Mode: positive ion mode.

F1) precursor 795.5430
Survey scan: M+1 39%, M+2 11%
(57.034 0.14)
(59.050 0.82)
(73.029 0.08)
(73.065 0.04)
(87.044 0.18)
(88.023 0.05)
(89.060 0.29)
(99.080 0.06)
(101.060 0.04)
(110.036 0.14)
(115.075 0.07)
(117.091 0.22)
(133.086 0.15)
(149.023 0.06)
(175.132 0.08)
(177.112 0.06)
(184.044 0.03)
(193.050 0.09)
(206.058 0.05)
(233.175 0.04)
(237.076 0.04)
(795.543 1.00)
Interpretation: Likely formula C39H80O14 ([M+Na]+, ion C39H80NaO14+). This ion alone may not settle the call. Retention time: 868 s. Energy setting: 30.

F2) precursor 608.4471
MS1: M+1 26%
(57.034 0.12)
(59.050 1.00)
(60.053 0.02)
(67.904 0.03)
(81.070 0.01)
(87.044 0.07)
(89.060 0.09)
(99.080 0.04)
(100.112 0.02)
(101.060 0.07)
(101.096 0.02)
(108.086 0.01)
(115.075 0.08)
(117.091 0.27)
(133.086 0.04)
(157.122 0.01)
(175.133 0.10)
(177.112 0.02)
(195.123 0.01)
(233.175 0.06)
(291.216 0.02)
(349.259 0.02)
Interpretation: By mass alone: 117.091 C6H13O2+, 59.050 C3H7O+, 57.034 C3H5O+. Retention time: 878 s. Energy setting: 30.

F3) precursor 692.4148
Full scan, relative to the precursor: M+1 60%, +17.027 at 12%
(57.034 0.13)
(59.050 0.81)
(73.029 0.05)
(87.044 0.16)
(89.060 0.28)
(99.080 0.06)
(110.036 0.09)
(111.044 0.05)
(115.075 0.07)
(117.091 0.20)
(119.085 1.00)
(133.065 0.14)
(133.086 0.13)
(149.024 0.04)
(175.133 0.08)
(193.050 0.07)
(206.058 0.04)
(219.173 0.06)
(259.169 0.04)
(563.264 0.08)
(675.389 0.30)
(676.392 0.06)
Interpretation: Formula candidates: C33H62N3O10S+ (97% of fragment height). Neutral losses: NH3 to 675.389. By mass alone: 119.085 C9H11+, 89.060 C4H9O2+, 59.050 C3H7O+. Possible markers: 89.060 (polyethylene glycol unit). Retention time: 883 s. Energy setting: 30.

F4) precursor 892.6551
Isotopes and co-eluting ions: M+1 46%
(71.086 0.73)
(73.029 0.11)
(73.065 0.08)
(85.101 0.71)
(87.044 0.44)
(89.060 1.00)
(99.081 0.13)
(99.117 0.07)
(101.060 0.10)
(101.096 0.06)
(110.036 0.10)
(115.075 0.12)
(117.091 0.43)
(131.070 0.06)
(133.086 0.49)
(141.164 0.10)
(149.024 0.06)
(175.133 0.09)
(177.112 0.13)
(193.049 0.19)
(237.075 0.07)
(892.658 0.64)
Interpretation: Main product ions: 89.060 C4H9O2+, 85.101 C6H13+, 71.086 C5H11+. Likely formula C44H90O16 ([M+NH4]+, ion C44H94NO16+). Class: Organooxygen compounds. Retention time: 888 s. Energy setting: 30.
Structure candidates for C44H90O16 [M+NH4]+, most likely first: 0.21 CCCCCCCCCCOCC(C)OCC(C)OCC(C)OCC(C)OCCOCCOCCOCCOCCOCCOCCOCCOCCOCCOCCO (in silico); 0.79 other

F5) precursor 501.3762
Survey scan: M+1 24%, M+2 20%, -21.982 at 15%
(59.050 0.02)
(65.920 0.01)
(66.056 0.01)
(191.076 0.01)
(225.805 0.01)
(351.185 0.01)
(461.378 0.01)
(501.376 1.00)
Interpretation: Ion formula C26H54NaO7+; adduct and structure open. This ion alone may not settle the call. Retention time: 900 s. Energy setting: 30.

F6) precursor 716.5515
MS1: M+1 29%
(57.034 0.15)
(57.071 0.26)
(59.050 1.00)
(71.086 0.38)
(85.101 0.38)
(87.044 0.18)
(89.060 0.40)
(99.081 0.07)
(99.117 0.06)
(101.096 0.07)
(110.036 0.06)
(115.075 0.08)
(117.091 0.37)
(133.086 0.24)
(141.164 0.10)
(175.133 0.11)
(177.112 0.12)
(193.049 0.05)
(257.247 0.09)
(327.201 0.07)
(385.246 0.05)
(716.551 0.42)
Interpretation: Peaks explained: 89.060 C4H9O2+, 85.101 C6H13+, 71.086 C5H11+, 59.050 C3H7O+. Likely formula C36H74O12 ([M+NH4]+, ion C36H78NO12+). Class: Organooxygen compounds. Retention time: 901 s. Energy setting: 30.
Structure candidates for C36H74O12 [M+NH4]+, most likely first: 0.16 CCCCCCCCCCOCC(C)OCC(C)OCC(C)OCC(C)OCCOCCOCCOCCOCCOCCOCCO (in silico); 0.84 other

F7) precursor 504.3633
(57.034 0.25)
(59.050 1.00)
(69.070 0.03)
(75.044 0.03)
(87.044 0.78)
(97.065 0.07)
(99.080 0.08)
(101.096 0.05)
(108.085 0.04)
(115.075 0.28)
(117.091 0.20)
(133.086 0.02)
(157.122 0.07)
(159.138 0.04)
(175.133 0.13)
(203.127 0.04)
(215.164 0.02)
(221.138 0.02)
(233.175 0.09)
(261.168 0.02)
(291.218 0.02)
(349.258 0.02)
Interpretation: By mass alone: 115.075 C6H11O2+, 87.044 C4H7O2+, 59.050 C3H7O+. Retention time: 902 s. Energy setting: 30.

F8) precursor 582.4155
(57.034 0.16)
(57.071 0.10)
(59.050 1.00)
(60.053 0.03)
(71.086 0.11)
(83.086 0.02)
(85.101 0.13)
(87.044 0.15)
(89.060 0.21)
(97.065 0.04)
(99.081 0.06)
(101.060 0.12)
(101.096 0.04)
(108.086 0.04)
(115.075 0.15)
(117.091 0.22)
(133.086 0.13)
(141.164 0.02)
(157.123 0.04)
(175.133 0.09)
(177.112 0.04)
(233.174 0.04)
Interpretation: By mass alone: 117.091 C6H13O2+, 89.060 C4H9O2+, 59.050 C3H7O+. Possible markers: 89.060 (polyethylene glycol unit). The spectrum may be mixed. Retention time: 904 s. Energy setting: 30.

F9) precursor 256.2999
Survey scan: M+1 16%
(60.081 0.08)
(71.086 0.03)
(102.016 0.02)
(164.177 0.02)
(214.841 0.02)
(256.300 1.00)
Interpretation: Peaks explained: 71.086 C5H11+, 60.081 C3H10N+. [M]+ of C17H38N; a weak lead is Trimethyltetradecylammonium, CCCCCCCCCCCCCC[N+](C)(C)C or something close to it. Class: Organonitrogen compounds. Retention time: 1019 s. Energy setting: 30.
Structure candidates for C17H38N [M]+, most likely first: 0.48 Trimethyltetradecylammonium, CCCCCCCCCCCCCC[N+](C)(C)C; 0.52 other

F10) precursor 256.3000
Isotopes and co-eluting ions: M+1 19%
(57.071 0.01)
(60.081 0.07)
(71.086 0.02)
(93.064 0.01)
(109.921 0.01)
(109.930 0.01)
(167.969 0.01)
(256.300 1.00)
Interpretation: Assigned ions: 71.086 C5H11+, 60.081 C3H10N+. Likely Trimethyltetradecylammonium, CCCCCCCCCCCCCC[N+](C)(C)C or a close isomer (C17H38N, [M]+). Class: Organonitrogen compounds. Retention time: 1058 s. Energy setting: 30.
Structure candidates for C17H38N [M]+, most likely first: 0.45 Trimethyltetradecylammonium, CCCCCCCCCCCCCC[N+](C)(C)C; 0.55 other

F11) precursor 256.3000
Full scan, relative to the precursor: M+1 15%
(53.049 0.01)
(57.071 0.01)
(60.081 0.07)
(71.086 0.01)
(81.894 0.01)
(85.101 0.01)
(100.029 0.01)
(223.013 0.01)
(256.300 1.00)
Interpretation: Fragments: 85.101 C6H13+, 71.086 C5H11+, 60.081 C3H10N+, 57.071 C4H9+. Likely Trimethyltetradecylammonium, CCCCCCCCCCCCCC[N+](C)(C)C or a close isomer (C17H38N, [M]+). Class: Organonitrogen compounds. Retention time: 1082 s. Energy setting: 30.
Structure candidates for C17H38N [M]+, most likely first: 0.46 Trimethyltetradecylammonium, CCCCCCCCCCCCCC[N+](C)(C)C; 0.54 other

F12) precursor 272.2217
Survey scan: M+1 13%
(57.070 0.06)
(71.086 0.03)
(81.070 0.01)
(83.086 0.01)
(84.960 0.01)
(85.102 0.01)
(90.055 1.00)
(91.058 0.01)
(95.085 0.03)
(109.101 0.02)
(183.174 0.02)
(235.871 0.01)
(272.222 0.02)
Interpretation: Fragments: 90.055 C3H8NO2+, 57.070 C4H9+. Likely 2-(dodecanoylamino)propanoic acid, CCCCCCCCCCCC(=O)NC(C)C(=O)O or a close isomer (C15H29NO3, [M+H]+). Class: Carboxylic acids and derivatives. Retention time: 1089 s. Energy setting: 30.
Structure candidates for C15H29NO3 [M+H]+, most likely first: 0.20 2-(dodecanoylamino)propanoic acid, CCCCCCCCCCCC(=O)NC(C)C(=O)O; 0.17 N-Dodecanoyl-N-methylglycine, CCCCCCCCCCCC(=O)N(C)CC(=O)O; 0.63 other

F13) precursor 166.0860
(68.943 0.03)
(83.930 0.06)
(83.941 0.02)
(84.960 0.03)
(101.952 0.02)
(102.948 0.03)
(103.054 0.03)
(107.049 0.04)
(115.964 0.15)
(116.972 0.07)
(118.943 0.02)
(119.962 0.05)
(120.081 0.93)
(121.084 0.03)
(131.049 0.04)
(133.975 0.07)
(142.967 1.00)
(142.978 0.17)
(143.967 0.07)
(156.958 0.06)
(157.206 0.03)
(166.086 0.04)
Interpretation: Likely formula C9H11NO2 ([M+H]+, ion C9H12NO2+). Some main peaks are unassigned, so the spectrum may be mixed. The spectrum may be mixed. Retention time: 1097 s. Energy setting: 30.

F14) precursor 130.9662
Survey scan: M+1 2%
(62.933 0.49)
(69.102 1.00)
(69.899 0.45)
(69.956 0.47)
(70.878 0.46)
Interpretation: Likely inorganic or metal-containing ion. Retention time: 1110 s. Energy setting: 30.

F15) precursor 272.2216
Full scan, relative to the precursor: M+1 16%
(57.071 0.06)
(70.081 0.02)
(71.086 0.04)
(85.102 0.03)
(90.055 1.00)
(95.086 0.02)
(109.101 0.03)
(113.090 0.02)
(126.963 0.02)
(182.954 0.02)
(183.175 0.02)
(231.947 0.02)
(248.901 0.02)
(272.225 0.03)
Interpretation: Fragments: 90.055 C3H8NO2+, 57.071 C4H9+. Likely 2-(dodecanoylamino)propanoic acid, CCCCCCCCCCCC(=O)NC(C)C(=O)O or a close isomer (C15H29NO3, [M+H]+). Retention time: 1136 s. Energy setting: 30.
Structure candidates for C15H29NO3 [M+H]+, most likely first: 0.20 2-(dodecanoylamino)propanoic acid, CCCCCCCCCCCC(=O)NC(C)C(=O)O; 0.17 N-Dodecanoyl-N-methylglycine, CCCCCCCCCCCC(=O)N(C)CC(=O)O; 0.63 other

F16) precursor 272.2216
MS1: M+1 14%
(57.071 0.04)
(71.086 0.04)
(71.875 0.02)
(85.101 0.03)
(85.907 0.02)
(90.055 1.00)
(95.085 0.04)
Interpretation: Main product ions: 95.085 C7H11+, 90.055 C3H8NO2+, 71.086 C5H11+, 57.071 C4H9+. [M+H]+ of C15H29NO3; a weak lead is 2-(dodecanoylamino)propanoic acid, CCCCCCCCCCCC(=O)NC(C)C(=O)O or something close to it. Retention time: 1182 s. Energy setting: 30.

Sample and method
Mass spectrometer: Thermo Scientific Q Exactive Plus
